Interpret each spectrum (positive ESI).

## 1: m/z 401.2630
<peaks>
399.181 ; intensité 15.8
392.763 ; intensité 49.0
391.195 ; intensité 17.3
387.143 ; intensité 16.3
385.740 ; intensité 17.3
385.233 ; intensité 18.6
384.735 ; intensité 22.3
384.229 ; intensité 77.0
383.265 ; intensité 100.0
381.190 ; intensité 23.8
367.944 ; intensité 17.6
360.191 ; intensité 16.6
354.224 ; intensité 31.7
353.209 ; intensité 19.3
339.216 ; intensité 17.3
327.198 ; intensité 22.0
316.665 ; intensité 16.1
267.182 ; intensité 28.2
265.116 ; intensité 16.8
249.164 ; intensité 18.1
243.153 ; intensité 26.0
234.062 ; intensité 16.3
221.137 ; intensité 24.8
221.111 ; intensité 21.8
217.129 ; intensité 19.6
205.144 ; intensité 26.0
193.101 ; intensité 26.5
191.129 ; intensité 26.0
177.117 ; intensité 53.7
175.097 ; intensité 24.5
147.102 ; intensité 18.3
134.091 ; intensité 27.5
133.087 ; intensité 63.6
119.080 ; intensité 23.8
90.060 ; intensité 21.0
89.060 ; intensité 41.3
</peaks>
Low-mass fragments fit 119.080 C4H11N2O2+, 89.060 C4H9O2+. Often a marker: 89.060 (polyethylene glycol unit); isomers are possible. tR 3.2 min.

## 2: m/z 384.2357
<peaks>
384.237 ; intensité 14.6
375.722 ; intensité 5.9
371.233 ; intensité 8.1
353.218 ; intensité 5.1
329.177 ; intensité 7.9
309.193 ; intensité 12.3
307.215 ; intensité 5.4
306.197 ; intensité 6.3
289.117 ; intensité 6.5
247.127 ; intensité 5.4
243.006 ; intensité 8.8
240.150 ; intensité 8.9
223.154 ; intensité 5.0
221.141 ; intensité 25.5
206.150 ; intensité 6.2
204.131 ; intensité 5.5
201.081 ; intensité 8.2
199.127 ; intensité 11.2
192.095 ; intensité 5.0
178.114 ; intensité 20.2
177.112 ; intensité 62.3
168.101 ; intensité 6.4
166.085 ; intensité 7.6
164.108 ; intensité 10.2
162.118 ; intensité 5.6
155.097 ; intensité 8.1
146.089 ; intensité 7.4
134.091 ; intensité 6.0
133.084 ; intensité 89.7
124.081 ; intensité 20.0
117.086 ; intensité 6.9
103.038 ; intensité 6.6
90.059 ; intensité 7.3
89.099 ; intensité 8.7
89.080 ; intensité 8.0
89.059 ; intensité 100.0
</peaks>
Ion formula probably C18H35NNaO6+. Another ion of the same compound would help confirm this. Estimated probability 0.72. tR 3.2 min.
Fragment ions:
89.059 = C4H9O2+
103.038 = C4H7O3+
133.084 = C6H13O3+
164.108 = C10H14NO+
177.112 = C8H17O4+
206.150 = C11H21NNaO+
223.154 = C10H23O5+
384.237 = C18H35NNaO6+ precursor

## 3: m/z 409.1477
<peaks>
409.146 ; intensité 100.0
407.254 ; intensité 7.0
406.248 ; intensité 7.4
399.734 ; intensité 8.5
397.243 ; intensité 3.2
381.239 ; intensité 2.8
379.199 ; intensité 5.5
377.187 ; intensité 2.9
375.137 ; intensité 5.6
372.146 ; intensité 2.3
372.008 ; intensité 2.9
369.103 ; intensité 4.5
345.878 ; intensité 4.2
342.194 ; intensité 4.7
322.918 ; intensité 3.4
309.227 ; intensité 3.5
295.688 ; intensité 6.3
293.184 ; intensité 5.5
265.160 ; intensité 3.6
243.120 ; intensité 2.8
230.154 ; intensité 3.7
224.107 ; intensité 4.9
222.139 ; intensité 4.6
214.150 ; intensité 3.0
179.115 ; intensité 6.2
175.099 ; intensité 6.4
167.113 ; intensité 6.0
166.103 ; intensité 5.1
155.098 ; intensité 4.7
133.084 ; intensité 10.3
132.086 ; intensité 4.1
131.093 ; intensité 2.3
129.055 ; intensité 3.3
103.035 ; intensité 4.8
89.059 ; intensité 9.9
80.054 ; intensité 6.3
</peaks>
Ion formula C18H26NaO9+; adduct and structure open. Another ion of the same compound would help confirm this. tR 3.2 min.

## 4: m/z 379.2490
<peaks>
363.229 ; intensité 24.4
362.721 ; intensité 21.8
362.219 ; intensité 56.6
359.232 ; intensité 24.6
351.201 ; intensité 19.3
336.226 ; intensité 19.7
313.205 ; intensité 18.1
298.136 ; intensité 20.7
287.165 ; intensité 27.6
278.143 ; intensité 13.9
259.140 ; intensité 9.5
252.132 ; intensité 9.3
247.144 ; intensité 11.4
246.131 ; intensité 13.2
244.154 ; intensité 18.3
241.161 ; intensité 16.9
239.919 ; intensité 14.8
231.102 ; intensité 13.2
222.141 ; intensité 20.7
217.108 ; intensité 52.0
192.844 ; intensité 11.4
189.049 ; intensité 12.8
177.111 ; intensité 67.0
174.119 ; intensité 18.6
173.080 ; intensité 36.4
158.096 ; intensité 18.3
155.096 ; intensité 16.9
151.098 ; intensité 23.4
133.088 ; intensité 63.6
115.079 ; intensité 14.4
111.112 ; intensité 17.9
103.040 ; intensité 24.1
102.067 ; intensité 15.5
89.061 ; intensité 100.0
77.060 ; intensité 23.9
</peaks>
Low-mass fragments fit 89.061 C4H9O2+, 77.060 C3H9O2+. Often a marker: 89.061 (polyethylene glycol unit); isomers are possible. tR 3.2 min.

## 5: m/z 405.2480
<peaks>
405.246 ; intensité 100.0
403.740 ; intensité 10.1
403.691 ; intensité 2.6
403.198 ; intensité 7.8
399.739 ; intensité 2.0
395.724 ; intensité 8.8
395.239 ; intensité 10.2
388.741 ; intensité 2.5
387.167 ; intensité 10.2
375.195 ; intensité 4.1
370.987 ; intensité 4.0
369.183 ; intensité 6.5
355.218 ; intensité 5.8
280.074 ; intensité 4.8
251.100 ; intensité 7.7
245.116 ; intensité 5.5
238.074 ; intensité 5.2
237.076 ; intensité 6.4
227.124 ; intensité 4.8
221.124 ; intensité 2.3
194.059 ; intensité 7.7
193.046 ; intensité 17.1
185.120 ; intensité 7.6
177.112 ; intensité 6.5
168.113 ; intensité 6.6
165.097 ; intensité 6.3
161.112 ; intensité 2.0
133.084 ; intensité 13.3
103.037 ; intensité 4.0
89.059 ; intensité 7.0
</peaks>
Low-mass fragments fit 103.037 C4H7O3+, 89.059 C4H9O2+. Often a marker: 89.059 (polyethylene glycol unit); isomers are possible. tR 3.2 min.

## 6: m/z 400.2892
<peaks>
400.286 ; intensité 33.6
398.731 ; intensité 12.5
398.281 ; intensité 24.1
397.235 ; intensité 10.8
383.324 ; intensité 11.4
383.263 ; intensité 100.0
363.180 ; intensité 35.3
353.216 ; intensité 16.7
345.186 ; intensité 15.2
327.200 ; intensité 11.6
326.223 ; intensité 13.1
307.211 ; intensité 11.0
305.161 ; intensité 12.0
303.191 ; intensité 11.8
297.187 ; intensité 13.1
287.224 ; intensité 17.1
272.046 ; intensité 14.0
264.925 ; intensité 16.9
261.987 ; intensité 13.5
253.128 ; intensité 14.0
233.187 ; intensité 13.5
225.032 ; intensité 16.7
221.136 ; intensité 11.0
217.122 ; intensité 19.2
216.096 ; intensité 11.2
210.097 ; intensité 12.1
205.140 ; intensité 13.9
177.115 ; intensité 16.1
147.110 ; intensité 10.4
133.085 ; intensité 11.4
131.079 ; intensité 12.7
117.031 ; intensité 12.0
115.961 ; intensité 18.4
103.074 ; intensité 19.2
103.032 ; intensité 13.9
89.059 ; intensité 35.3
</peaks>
Ion formula probably C18H42NO8+. The call may need more than this one scan. Some main peaks are unassigned, so the spectrum may be mixed. tR 3.2 min.

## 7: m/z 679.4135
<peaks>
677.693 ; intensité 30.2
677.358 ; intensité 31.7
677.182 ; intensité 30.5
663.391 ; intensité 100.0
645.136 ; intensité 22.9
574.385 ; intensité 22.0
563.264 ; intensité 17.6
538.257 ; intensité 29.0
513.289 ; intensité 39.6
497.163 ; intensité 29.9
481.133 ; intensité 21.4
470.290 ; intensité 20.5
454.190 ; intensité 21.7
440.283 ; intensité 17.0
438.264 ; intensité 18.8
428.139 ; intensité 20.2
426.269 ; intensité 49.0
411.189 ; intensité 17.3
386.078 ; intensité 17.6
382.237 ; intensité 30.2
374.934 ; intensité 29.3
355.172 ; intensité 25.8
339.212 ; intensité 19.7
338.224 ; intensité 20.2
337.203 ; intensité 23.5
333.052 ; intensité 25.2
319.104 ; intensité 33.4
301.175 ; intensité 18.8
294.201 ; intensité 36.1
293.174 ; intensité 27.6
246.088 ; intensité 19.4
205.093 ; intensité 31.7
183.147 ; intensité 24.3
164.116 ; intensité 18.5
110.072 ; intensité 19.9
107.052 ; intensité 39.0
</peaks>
Ion formula probably C30H63O16+. A better scan would help confirm this. Some main peaks are unassigned, so the spectrum may be mixed. tR 3.1 min.

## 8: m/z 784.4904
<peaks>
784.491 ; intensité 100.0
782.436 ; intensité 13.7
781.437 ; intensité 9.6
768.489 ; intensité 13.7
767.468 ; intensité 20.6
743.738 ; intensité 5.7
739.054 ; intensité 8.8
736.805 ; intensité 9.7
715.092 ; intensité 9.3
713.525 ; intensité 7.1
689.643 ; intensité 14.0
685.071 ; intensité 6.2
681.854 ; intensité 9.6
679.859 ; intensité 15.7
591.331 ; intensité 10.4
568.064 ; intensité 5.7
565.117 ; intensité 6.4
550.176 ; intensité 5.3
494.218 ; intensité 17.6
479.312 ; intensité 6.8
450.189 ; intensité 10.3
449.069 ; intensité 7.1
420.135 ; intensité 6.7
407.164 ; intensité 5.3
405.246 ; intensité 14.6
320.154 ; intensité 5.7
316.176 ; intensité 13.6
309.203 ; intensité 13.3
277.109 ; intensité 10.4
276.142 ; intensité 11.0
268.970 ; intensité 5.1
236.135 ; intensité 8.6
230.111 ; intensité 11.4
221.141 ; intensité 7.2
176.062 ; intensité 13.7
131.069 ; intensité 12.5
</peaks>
Ion formula probably C34H74NO18+. A better scan would help confirm this. tR 3.2 min.

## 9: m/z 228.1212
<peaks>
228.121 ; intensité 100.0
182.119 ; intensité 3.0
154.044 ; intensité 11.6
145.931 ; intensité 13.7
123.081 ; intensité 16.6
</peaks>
Ion formula probably C11H18NO4+. A better scan would help confirm this. tR 3.2 min.

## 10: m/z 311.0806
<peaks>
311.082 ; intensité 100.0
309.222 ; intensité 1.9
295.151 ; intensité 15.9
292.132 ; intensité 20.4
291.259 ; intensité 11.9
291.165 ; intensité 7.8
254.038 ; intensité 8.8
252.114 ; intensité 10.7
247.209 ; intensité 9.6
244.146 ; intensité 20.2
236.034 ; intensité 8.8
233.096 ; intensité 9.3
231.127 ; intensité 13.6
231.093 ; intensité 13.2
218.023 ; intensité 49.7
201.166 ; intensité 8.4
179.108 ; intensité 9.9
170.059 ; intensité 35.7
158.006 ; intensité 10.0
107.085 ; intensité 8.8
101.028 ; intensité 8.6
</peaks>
Ion formula C12H15N4O4S+; adduct and structure open. A better scan would help confirm this. tR 3.2 min.

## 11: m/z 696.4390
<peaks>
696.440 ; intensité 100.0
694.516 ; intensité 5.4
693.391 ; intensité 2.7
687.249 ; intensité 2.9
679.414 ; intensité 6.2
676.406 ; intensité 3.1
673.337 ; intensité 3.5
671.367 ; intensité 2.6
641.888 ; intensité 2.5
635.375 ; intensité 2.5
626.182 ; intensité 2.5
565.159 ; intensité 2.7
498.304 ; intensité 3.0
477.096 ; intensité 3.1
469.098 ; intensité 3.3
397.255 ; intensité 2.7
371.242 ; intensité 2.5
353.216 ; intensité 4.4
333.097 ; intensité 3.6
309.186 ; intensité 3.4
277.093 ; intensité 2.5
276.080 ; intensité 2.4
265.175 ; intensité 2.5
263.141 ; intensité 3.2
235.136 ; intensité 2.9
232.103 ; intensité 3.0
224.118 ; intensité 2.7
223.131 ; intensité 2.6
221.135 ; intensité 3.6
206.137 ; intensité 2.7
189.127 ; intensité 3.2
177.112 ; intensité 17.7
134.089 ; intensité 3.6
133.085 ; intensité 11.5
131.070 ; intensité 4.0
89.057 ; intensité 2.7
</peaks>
[M+NH4]+ of C30H62O16, probably HO-PEG15-OH, OCCOCCOCCOCCOCCOCCOCCOCCOCCOCCOCCOCCOCCOCCOCCO. Estimated probability 0.83. tR 3.1 min.
Candidates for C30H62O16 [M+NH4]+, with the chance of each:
0.83 HO-PEG15-OH, OCCOCCOCCOCCOCCOCCOCCOCCOCCOCCOCCOCCOCCOCCOCCO
0.17 none of these
Fragment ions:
131.070 = C6H11O3+
133.085 = C6H13O3+ (*CCOCCOCCO)
177.112 = C8H17O4+ (*CCOCCOCCOCCO)
189.127 = C13H17O+
206.137 = C9H20NO4+
221.135 = C17H17+
223.131 = C13H19O3+
263.141 = C19H19O+
277.093 = C11H17O8+
309.186 = C21H25O2+
333.097 = C17H17O7+
353.216 = C16H33O8+ (*CCOCCOCCOCCOCCOCCOCCOCCO)
371.242 = C20H35O6+
679.414 = C30H63O16+ (loss of NH3)
696.440 = C30H66NO16+ precursor

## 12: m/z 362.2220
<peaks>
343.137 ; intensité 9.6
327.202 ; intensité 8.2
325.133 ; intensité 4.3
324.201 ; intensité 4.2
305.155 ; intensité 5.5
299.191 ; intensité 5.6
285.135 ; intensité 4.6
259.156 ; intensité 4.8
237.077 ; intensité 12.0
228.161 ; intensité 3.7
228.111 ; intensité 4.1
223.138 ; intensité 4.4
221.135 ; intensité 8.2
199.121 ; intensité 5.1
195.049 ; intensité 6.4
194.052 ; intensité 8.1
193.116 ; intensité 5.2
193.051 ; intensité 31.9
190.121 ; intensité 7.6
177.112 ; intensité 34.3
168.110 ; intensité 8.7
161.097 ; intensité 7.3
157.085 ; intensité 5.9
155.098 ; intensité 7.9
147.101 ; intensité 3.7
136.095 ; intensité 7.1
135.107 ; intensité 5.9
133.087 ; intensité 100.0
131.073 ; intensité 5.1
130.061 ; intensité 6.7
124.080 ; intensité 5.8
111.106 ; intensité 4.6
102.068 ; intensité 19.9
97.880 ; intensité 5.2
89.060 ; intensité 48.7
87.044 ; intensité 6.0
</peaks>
Low-mass fragments fit 89.060 C4H9O2+, 87.044 C4H7O2+. Often a marker: 89.060 (polyethylene glycol unit); isomers are possible. tR 3.1 min.

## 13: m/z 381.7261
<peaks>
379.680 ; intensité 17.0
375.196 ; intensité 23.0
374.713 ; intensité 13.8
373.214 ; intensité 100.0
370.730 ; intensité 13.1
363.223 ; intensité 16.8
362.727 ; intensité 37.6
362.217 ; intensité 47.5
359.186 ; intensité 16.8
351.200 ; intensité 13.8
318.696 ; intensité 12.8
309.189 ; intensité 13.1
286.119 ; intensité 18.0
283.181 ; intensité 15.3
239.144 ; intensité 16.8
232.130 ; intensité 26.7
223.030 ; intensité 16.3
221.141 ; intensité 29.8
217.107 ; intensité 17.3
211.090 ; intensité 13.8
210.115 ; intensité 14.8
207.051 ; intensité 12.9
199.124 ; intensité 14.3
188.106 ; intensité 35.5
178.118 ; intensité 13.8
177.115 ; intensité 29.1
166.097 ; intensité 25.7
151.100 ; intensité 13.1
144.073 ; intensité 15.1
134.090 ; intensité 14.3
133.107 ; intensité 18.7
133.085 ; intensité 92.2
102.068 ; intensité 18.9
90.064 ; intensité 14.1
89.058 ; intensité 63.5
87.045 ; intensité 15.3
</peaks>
Low-mass fragments fit 89.058 C4H9O2+, 87.045 C4H7O2+. Often a marker: 89.058 (polyethylene glycol unit); isomers are possible. tR 3.1 min.

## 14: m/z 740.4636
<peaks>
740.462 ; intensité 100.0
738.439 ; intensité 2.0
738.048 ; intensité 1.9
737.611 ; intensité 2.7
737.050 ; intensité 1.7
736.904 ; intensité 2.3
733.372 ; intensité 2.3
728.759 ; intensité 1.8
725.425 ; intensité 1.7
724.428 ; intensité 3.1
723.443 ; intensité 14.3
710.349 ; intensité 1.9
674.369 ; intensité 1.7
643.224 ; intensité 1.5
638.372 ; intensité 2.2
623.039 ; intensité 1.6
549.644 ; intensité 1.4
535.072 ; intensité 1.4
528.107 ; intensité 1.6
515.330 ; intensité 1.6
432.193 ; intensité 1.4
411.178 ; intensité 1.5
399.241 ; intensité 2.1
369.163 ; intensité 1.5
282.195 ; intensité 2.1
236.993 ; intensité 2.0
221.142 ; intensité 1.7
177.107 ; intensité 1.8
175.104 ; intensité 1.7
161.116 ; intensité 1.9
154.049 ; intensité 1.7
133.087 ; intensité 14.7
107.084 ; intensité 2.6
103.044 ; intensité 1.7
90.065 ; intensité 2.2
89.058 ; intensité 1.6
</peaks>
Ion formula probably C32H70NO17+. A better scan would help confirm this. Estimated probability 0.74. tR 3.2 min.
Fragment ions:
89.058 = C4H9O2+
107.084 = C8H11+
133.087 = C6H13O3+
154.049 = C7H8NO3+
161.116 = C8H17O3+
638.372 = C30H56NO13+
723.443 = C32H67O17+ (loss of NH3)
724.428 = C31H66NO17+ (loss of CH4)
740.462 = C32H70NO17+ precursor

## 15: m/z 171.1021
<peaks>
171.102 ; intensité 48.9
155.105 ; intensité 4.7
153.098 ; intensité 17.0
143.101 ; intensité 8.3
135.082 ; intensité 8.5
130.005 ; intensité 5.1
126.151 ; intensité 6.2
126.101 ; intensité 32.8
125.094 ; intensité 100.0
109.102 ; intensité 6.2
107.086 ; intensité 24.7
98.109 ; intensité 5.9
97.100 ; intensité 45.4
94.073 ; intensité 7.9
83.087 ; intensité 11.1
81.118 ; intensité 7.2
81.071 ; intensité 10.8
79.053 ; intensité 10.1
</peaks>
Ion formula C9H15O3+; adduct and structure open. A better scan would help confirm this. tR 3.1 min.

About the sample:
Sample origin: Homo sapiens
Mass spectrometer: maXis
Preparation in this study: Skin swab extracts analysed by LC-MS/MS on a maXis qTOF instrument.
This injection: material: skin swab extract
Dataset: skin swabs
Accession: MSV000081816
